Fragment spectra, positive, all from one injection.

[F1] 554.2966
(73.028, 13.4) <C3H5O2+>
(81.070, 2.3)
(87.044, 30.2) <C4H7O2+>
(89.059, 100.0) <C4H9O2+>
(90.063, 11.3)
(91.063, 2.5)
(93.069, 2.5)
(95.049, 2.4)
(95.085, 3.4)
(98.060, 23.3) <C5H8NO+>
(99.044, 3.1)
(101.059, 6.3) <C5H9O2+>
(105.069, 2.4)
(107.085, 3.6)
(110.096, 2.9)
(119.085, 2.7)
(123.080, 2.6)
(129.091, 2.4)
(131.070, 4.2) <C6H11O3+>
(133.086, 43.2)
(134.089, 10.6)
(147.101, 2.5)
(150.091, 4.5) <C9H12NO+>
(154.086, 9.4) <C8H12NO2+>
(159.116, 2.8)
(177.112, 11.0) <C8H17O4+>
(178.116, 3.0)
(208.133, 7.5) <C12H18NO2+>
(221.139, 3.4)
(268.154, 3.6)
(332.222, 31.7) <C20H30NO3+>
(392.243, 2.9)
(458.255, 2.9)
(476.266, 5.6) <C26H38NO7+ loss of C2H6O3>
(494.275, 31.4) <C26H40NO8+ loss of C2H4O2>
(554.300, 4.1) <C28H44NO10+ (precursor)>
Interpretation: Likely formula C28H43NO10 ([M+H]+, ion C28H44NO10+). Estimated probability 0.85. RT = 6.5 min

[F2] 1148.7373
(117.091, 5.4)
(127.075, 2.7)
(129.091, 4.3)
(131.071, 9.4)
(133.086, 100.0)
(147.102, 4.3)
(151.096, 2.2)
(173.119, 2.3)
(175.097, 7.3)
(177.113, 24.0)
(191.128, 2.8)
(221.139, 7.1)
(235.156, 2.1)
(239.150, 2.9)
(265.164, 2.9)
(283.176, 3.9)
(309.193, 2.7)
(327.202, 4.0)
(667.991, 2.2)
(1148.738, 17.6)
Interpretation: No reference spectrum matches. Formula: undetermined. Small ions: 131.071 C6H11O3+, 117.091 C6H13O2+. RT = 6.5 min

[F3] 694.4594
(87.044, 20.1) <C4H7O2+>
(89.060, 100.0) <C4H9O2+>
(101.060, 6.2) <C5H9O2+>
(103.039, 5.7) <C4H7O3+>
(103.075, 5.9) <C5H11O2+>
(131.070, 3.7)
(133.086, 59.7)
(147.102, 4.5) <C7H15O3+>
(175.097, 2.8)
(177.113, 12.0) <C8H17O4+>
(191.128, 3.0)
(221.140, 2.5)
Interpretation: Likely formula C31H64O15 ([M+NH4]+, ion C31H68NO15+). Class: Organooxygen compounds. Estimated probability 0.85. RT = 6.6 min

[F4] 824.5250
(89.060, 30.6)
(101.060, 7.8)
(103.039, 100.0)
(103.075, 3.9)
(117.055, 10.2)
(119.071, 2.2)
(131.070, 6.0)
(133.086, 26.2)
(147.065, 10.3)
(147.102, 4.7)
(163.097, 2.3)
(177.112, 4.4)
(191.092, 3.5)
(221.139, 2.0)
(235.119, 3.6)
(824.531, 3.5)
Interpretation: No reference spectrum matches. Formula: undetermined. Small ions: 147.065 C6H11O4+, 131.070 C6H11O3+, 117.055 C5H9O3+, 103.039 C4H7O3+, 101.060 C5H9O2+, 89.060 C4H9O2+. RT = 6.6 min

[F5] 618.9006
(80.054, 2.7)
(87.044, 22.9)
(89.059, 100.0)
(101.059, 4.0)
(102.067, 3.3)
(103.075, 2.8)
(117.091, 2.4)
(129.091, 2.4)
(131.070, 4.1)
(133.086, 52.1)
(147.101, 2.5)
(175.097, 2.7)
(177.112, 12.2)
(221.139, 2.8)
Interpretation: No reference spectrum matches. Formula: undetermined. Small ions: 89.059 C4H9O2+, 87.044 C4H7O2+. RT = 6.6 min

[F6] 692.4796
(85.065, 2.4)
(87.044, 19.3) <C4H7O2+>
(89.060, 100.0) <C4H9O2+>
(101.060, 22.6) <C5H9O2+>
(103.075, 27.5) <C5H11O2+>
(115.075, 2.2)
(117.091, 2.6)
(129.091, 2.6)
(131.071, 3.4)
(133.086, 43.8)
(145.086, 3.0)
(147.102, 21.4) <C7H15O3+>
(161.117, 4.4) <C8H17O3+>
(177.113, 4.9) <C8H17O4+>
(191.128, 7.6) <C9H19O4+>
(205.144, 6.2) <C10H21O4+>
(235.155, 3.0)
(249.171, 3.4)
(398.233, 3.2)
(560.286, 7.4)
Interpretation: Likely formula C32H66O14 ([M+NH4]+, ion C32H70NO14+). Class: Organooxygen compounds. Estimated probability 0.81. RT = 6.6 min

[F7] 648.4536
(87.044, 16.0) <C4H7O2+>
(87.080, 2.2)
(89.060, 100.0) <C4H9O2+>
(101.060, 21.6) <C5H9O2+>
(103.075, 31.5) <C5H11O2+>
(115.076, 2.2)
(117.055, 2.8)
(117.091, 2.3)
(129.091, 2.5)
(131.070, 2.7)
(133.086, 39.0)
(145.086, 2.8)
(147.102, 31.6) <C7H15O3+>
(161.118, 4.8) <C8H17O3+>
(177.113, 4.4) <C8H17O4+>
(191.128, 8.5) <C9H19O4+>
(205.144, 6.1) <C10H21O4+>
(235.155, 2.1)
(249.171, 4.1)
Interpretation: Likely formula C30H62O13 ([M+NH4]+, ion C30H66NO13+). Estimated probability 0.88. RT = 6.6 min

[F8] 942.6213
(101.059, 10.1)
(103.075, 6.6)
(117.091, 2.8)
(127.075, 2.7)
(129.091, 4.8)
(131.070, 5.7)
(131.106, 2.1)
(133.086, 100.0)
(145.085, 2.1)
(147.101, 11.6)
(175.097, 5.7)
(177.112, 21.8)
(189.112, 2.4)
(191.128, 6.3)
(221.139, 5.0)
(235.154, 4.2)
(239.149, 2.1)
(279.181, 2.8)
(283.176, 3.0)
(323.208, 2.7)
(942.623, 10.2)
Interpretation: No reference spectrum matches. Formula: undetermined. Small ions: 147.101 C7H15O3+, 131.070 C6H11O3+, 103.075 C5H11O2+, 101.059 C5H9O2+. RT = 6.6 min

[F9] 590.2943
(80.054, 2.4)
(83.049, 6.0) <C5H7O+>
(87.043, 39.6) <C4H7O2+>
(89.059, 86.4) <C4H9O2+>
(98.059, 4.3) <C5H8NO+>
(99.044, 3.0)
(101.059, 13.8) <C5H9O2+>
(102.067, 2.8)
(103.038, 100.0) <C4H7O3+>
(103.075, 7.6) <C5H11O2+>
(117.054, 2.3)
(117.090, 3.5)
(129.090, 3.7)
(131.070, 6.7) <C6H11O3+>
(133.085, 47.9)
(147.065, 7.0) <C6H11O4+>
(147.101, 3.5)
(175.096, 3.5)
(177.112, 14.1) <C8H17O4+>
(191.091, 2.4)
(208.133, 7.3) <C12H18NO2+>
(221.138, 2.2)
(235.117, 3.4)
(283.175, 2.1)
(386.193, 2.1)
(388.210, 7.2) <C17H35KNO6+>
(402.189, 2.6)
(416.243, 2.6)
(436.245, 4.4) <C22H39KNO5+ loss of C4H10O6>
(448.230, 3.1)
(460.231, 20.2) <C20H39KNO8+ loss of C6H10O3>
(468.271, 2.8)
(476.266, 3.1)
(486.282, 5.3) <C23H45KNO7+ loss of C3H4O4>
(530.272, 29.6) <C24H45KNO9+ loss of C2H4O2>
(590.294, 55.1) <C26H49KNO11+ (precursor)>
Interpretation: Best ion formula, uncertain: C26H49KNO11+. Another ion of the same compound would help confirm this. Estimated probability 0.51. RT = 6.7 min

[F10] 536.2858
(81.034, 8.6) <C5H5O+>
(81.070, 5.1) <C6H9+>
(89.060, 12.5) <C4H9O2+>
(93.070, 6.8) <C7H9+>
(95.049, 4.2) <C6H7O+>
(95.086, 6.4) <C7H11+>
(98.060, 47.9) <C5H8NO+>
(99.044, 11.1) <C5H7O2+>
(105.070, 5.0) <C8H9+>
(107.086, 8.8) <C8H11+>
(110.096, 25.7) <C7H12N+>
(119.086, 7.8) <C9H11+>
(126.091, 7.6) <C7H12NO+>
(128.107, 27.9) <C7H14NO+>
(133.086, 6.1)
(133.101, 5.2)
(136.076, 5.9) <C8H10NO+>
(145.101, 9.1) <C11H13+>
(147.117, 5.5) <C11H15+>
(150.092, 6.1) <C9H12NO+>
(153.055, 4.8) <C8H9O3+>
(154.086, 34.0) <C8H12NO2+>
(157.101, 7.3) <C12H13+>
(159.117, 11.3) <C12H15+>
(161.133, 6.2) <C12H17+>
(171.117, 3.9)
(173.133, 6.0) <C13H17+>
(180.139, 17.2) <C11H18NO+>
(185.133, 4.4) <C14H17+>
(208.134, 13.0) <C12H18NO2+>
(268.155, 19.2) <C14H22NO4+>
(316.228, 7.8) <C20H30NO2+>
(396.245, 5.7)
(458.254, 17.0) <C26H36NO6+ loss of C2H6O3>
(476.264, 100.0) <C26H38NO7+ loss of C2H4O2>
(536.287, 5.0) <C28H42NO9+ (precursor)>
Interpretation: [M+H]+ of C28H41NO9; a weak lead is Thailanstatin A, CC(=O)OC(C)C=CC(=O)NC1CC(C)C(CC=C(C)C=CC2OC(CC(=O)O)CC3(CO3)C2O)OC1C or something close to it. Estimated probability 0.51. RT = 6.7 min.
Chance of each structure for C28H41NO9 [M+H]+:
  Thailanstatin A, CC(=O)OC(C)C=CC(=O)NC1CC(C)C(CC=C(C)C=CC2OC(CC(=O)O)CC3(CO3)C2O)OC1C: 0.35
  other: 0.65

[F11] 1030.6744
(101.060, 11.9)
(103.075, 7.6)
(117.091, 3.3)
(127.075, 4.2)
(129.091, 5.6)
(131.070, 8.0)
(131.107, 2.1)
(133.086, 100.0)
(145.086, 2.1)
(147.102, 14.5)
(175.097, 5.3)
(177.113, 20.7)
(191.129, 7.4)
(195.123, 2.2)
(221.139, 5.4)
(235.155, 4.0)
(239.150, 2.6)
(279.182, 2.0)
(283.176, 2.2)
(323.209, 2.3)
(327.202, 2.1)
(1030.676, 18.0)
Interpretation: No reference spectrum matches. Formula: undetermined. Small ions: 147.102 C7H15O3+, 131.070 C6H11O3+, 129.091 C7H13O2+, 103.075 C5H11O2+, 101.060 C5H9O2+. RT = 6.7 min

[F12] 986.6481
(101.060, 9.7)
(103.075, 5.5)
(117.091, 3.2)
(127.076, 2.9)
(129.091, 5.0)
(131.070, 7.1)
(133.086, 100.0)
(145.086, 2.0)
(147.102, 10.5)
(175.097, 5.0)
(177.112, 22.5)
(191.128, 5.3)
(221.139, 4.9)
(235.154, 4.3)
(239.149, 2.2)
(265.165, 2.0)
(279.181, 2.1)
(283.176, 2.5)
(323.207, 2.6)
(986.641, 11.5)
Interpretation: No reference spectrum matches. Formula: undetermined. Small ions: 147.102 C7H15O3+, 131.070 C6H11O3+, 129.091 C7H13O2+, 103.075 C5H11O2+, 101.060 C5H9O2+. RT = 6.7 min

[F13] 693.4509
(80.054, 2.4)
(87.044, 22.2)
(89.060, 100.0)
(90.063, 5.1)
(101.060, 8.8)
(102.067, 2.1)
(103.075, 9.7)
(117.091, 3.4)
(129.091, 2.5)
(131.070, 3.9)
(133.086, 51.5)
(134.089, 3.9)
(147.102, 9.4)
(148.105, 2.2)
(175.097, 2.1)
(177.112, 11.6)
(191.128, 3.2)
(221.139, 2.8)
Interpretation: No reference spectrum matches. Candidate ion formulas, none certain: C39H66O8P+ 0.72. If right, neutral C39H65O8P, [M+H]+. Under C39H66O8P+: fragments: 147.102 C7H15O3+, 103.075 C5H11O2+, 101.060 C5H9O2+, 87.044 C4H7O2+. RT = 6.7 min

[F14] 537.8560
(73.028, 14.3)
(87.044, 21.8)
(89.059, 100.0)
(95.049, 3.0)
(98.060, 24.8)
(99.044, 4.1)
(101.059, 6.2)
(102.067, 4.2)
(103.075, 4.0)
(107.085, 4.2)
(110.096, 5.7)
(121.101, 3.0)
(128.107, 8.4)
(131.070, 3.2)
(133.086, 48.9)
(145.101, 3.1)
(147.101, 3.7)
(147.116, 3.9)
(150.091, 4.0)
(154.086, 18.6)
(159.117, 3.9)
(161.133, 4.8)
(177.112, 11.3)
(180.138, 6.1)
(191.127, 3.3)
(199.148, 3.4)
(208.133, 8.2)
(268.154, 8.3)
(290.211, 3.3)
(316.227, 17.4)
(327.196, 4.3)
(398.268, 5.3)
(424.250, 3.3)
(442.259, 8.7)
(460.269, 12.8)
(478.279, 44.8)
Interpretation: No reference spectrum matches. Formula: undetermined. Small ions: 154.086 C8H12NO2+, 128.107 C7H14NO+, 110.096 C7H12N+, 101.059 C5H9O2+, 98.060 C5H8NO+, 89.059 C4H9O2+, 87.044 C4H7O2+, 73.028 C3H5O2+. RT = 6.7 min

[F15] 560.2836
(73.028, 11.8) <C3H5O2+>
(73.065, 2.3)
(80.054, 2.6)
(85.065, 2.2)
(87.044, 20.6) <C4H7O2+>
(89.060, 100.0) <C4H9O2+>
(90.063, 2.5)
(101.060, 6.5) <C5H9O2+>
(102.068, 2.4)
(103.075, 6.2) <C5H11O2+>
(117.091, 2.3)
(129.091, 3.3)
(131.070, 2.9)
(133.086, 52.1)
(147.102, 6.0) <C7H15O3+>
(175.097, 2.0)
(177.113, 12.1) <C8H17O4+>
(191.128, 2.6)
(221.139, 2.1)
(338.211, 3.6)
(398.233, 6.5) <C24H32NO4+ loss of C4H11NaO5>
(430.221, 3.2)
(500.263, 4.1) <C26H39NNaO7+ loss of C2H4O2>
(560.284, 8.4) <C28H43NNaO9+ (precursor)>
Interpretation: Likely formula C28H43NO9 ([M+Na]+, ion C28H43NNaO9+). This scan alone may not settle the call. Estimated probability 0.91. RT = 6.7 min

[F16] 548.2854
(73.028, 8.5) <C3H5O2+>
(87.044, 15.1) <C4H7O2+>
(89.059, 96.1) <C4H9O2+>
(90.063, 11.8)
(91.063, 2.8)
(98.059, 8.4) <C5H8NO+>
(101.059, 4.9) <C5H9O2+>
(103.075, 5.8) <C5H11O2+>
(129.091, 2.4)
(131.070, 2.5)
(133.085, 47.5)
(134.089, 9.1)
(135.090, 2.7)
(139.036, 4.8) <C5H8NaO3+>
(147.101, 5.9) <C7H15O3+>
(177.112, 11.3) <C8H17O4+>
(191.127, 3.5)
(208.133, 2.8)
(312.193, 2.7)
(318.207, 2.3)
(332.222, 2.7)
(340.188, 17.5) <C19H27NNaO3+>
(342.204, 4.4) <C19H29NNaO3+>
(354.204, 28.1) <C20H29NNaO3+ loss of C7H14O6>
(400.210, 17.0) <C21H31NNaO5+ loss of C6H12O4>
(410.230, 7.2) <C23H33NNaO4+ loss of C4H10O5>
(412.210, 10.2) <C22H31NNaO5+ loss of C5H12O4>
(414.225, 11.5) <C22H33NNaO5+ loss of C5H10O4>
(430.220, 7.8) <C22H33NNaO6+ loss of C5H10O3>
(440.240, 7.6) <C24H35NNaO5+ loss of C3H8O4>
(448.270, 9.1) <C25H38NO6+ loss of C2H5NaO3>
(452.241, 4.8)
(470.251, 69.9) <C25H37NNaO6+ loss of C2H6O3>
(488.261, 57.8) <C25H39NNaO7+ loss of C2H4O2>
(530.272, 39.6) <C27H41NNaO8+ loss of H2O>
(548.283, 100.0) <C27H43NNaO9+ (precursor)>
Interpretation: [M+Na]+ of C27H43NO9; a weak lead is Spliceostatin H, CC(=O)OC(C)C=CC(=O)NC1CC(C)C(CC=C(C)C=CC2OC(C)(O)CC(O)(CO)C2O)OC1C or something close to it. Estimated probability 0.50. RT = 6.8 min.
Chance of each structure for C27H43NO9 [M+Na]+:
  Spliceostatin H, CC(=O)OC(C)C=CC(=O)NC1CC(C)C(CC=C(C)C=CC2OC(C)(O)CC(O)(CO)C2O)OC1C: 0.11
  CC(=O)OC(C)C=CC(=O)NC1CC(C)C(CC=C(C)CCC2OC(C)(O)C(O)C3(CO3)C2O)OC1C: 0.04
  other: 0.85

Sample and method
Organism: Burkholderia
Instrument: Orbitrap ID-X
Preparation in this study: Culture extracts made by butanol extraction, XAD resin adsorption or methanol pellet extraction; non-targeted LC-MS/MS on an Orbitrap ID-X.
Extract: XAD resin
Method: Orbitrap ID-X LC-MS/MS
Title: Non-targeted LC-MS/MS of culture extract of heterologous lasso peptide production strains
Keywords: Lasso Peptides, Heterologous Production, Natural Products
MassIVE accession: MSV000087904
